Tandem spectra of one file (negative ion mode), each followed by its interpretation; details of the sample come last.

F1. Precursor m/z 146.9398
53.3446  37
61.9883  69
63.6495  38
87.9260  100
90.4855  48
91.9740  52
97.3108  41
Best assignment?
Likely inorganic or metal-containing ion. This scan alone may not settle the call. Retention time: 16.2 min. Collision energy 53.

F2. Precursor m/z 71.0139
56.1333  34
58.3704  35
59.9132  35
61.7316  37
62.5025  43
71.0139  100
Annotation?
Best ion formula, uncertain: C3H3O2-. This ion alone may not settle the call. Some main peaks are unassigned, so the spectrum may be mixed. Retention time: 16.2 min. Collision energy 53.

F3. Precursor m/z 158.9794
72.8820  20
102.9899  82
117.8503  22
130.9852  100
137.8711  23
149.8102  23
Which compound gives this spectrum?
Likely inorganic or metal-containing ion. Retention time: 16.2 min. Collision energy 53.

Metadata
Source: Rattus norvegicus
Mass spectrometer: Thermo Q Exactive Orbitrap
Time: 3 weeks treatment
Material: serum
Treatment: vehicle (saline)
Health: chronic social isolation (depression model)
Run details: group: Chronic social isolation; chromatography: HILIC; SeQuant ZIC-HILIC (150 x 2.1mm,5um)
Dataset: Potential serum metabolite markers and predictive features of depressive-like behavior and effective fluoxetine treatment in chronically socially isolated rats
